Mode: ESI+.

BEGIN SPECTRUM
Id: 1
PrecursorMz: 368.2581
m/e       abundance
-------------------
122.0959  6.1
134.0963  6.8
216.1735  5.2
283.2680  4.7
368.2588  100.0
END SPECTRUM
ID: Ion C24H34NO2+, likely [M+H]+ of C24H33NO2; structure open. It comes off at 6.7 min.
Possible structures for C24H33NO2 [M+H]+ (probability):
- 2-(2,4-ditert-butylphenoxy)-N-(3,5-dimethylphenyl)acetamide, Cc1cc(C)cc(NC(=O)COc2ccc(C(C)(C)C)cc2C(C)(C)C)c1 (0.22)
- CCC12CCC3C4CCC(=N)C=C4CC(C)C3C1C1CC1C21CCC(=O)O1 (0.08)
- 2-(2,4-ditert-butylphenoxy)-N-(3,4-dimethylphenyl)acetamide, Cc1ccc(NC(=O)COc2ccc(C(C)(C)C)cc2C(C)(C)C)cc1C (0.06)
- 2-(2,4-ditert-butylphenoxy)-N-(2,3-dimethylphenyl)acetamide, Cc1cccc(NC(=O)COc2ccc(C(C)(C)C)cc2C(C)(C)C)c1C (0.06)
- 2-(2,4-ditert-butylphenoxy)-N-(2,5-dimethylphenyl)acetamide, Cc1ccc(C)c(NC(=O)COc2ccc(C(C)(C)C)cc2C(C)(C)C)c1 (0.04)
- not listed (0.54)

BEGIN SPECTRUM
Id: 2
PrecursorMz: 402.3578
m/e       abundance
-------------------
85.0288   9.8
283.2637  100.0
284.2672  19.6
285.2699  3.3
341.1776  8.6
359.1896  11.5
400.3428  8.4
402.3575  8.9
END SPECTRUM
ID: Tentatively 2-hexadecanoyloxyethyl-bis(2-hydroxyethyl)-methylazanium, CCCCCCCCCCCCCCCC(=O)OCC[N+](C)(CCO)CCO or a related isomer (C23H48NO4, [M]+). This scan alone may not settle the call. It comes off at 6.8 min.
Possible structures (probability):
- 2-hexadecanoyloxyethyl-bis(2-hydroxyethyl)-methylazanium, CCCCCCCCCCCCCCCC(=O)OCC[N+](C)(CCO)CCO as [M]+ (0.64)
- 2-[2-[2-(methylamino)ethoxy]ethoxy]ethyl hexadecanoate, CCCCCCCCCCCCCCCC(=O)OCCOCCOCCNC as [M+H]+ (0.05)
- not listed (0.31)

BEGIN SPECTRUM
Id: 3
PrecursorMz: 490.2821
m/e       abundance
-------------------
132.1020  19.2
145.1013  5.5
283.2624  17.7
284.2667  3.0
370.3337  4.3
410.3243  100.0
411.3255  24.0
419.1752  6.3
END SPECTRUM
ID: Mass differences fit SO3 to 410.3243. Ion C22H45NNaO7S+, likely [M+Na]+ of C22H45NO7S; structure open. It comes off at 6.9 min.
Possible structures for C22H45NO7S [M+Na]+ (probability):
- CCCCCCCCCCCCCCCC(=O)OCCN(CCO)CCOS(=O)(=O)O (in silico) (0.20)
- not listed (0.80)

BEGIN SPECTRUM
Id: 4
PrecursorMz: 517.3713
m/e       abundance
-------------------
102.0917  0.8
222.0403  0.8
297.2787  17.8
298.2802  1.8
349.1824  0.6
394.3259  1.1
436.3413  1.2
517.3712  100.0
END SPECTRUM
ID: Best ion formula, uncertain: C26H54NaO8+. Another ion of the same compound would help confirm this. It comes off at 7.2 min.

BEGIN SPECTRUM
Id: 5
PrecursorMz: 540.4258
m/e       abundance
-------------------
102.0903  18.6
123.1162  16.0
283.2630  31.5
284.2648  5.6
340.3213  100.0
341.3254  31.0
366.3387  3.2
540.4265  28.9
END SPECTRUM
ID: Ion C31H58NO6+, likely [M+H]+ of C31H57NO6; structure open. Likely class: Fatty Acyls. It comes off at 7.3 min.
Possible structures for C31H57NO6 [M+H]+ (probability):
- CCCCCCCCCCCCCCCC(=O)OCCN1C(C)(C)CC(OC(=O)CCC(=O)O)CC1(C)C (in silico) (0.23)
- not listed (0.77)

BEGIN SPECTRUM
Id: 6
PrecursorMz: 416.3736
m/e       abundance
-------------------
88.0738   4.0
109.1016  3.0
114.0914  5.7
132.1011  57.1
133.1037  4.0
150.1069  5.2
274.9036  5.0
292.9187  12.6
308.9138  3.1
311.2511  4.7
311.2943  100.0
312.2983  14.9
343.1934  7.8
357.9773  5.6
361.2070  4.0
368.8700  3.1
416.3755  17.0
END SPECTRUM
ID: Tentatively CCCCCCCCCCCCCCCCCC(=O)OCCN(CCO)CCO or a related isomer (C24H49NO4, [M+H]+). Likely class: Fatty Acyls. This scan alone may not settle the call. It comes off at 7.4 min.
Possible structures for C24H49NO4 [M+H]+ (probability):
- CCCCCCCCCCCCCCCCCC(=O)OCCN(CCO)CCO (0.56)
- not listed (0.44)

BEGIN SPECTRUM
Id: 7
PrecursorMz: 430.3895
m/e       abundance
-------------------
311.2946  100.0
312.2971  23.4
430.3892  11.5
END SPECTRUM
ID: Tentatively bis(2-hydroxyethyl)-methyl-(2-octadecanoyloxyethyl)azanium, CCCCCCCCCCCCCCCCCC(=O)OCC[N+](C)(CCO)CCO or a related isomer (C25H52NO4, [M]+). It comes off at 7.4 min.
Possible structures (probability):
- bis(2-hydroxyethyl)-methyl-(2-octadecanoyloxyethyl)azanium, CCCCCCCCCCCCCCCCCC(=O)OCC[N+](C)(CCO)CCO as [M]+ (0.62)
- 2-(2-prop-2-enoxyethoxy)ethyl octadecanoate, C=CCOCCOCCOC(=O)CCCCCCCCCCCCCCCCC as [M+NH4]+ (0.04)
- 2-[2-[2-(methylamino)ethoxy]ethoxy]ethyl octadecanoate, CCCCCCCCCCCCCCCCCC(=O)OCCOCCOCCNC as [M+H]+ (0.03)
- not listed (0.31)

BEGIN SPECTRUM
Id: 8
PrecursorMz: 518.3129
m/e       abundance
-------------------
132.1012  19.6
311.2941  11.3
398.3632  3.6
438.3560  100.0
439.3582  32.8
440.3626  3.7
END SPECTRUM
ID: Mass differences fit SO3 to 438.3560. Ion C24H49NNaO7S+, likely [M+Na]+ of C24H49NO7S; structure open. It comes off at 7.5 min.
Possible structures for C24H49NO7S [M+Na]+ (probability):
- CCCCCCCCCCCCCCCCCC(=O)OCCN(CCO)CCOS(=O)(=O)O (in silico) (0.21)
- not listed (0.79)

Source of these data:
Organism or sample type: Mus musculus
Acquired on: impact
Preparation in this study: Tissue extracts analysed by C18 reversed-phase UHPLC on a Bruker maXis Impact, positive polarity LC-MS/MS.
This injection: material: uterus; treatment: Candida colonization; method: C18 RP-UHPLC positive maXis Impact
Repository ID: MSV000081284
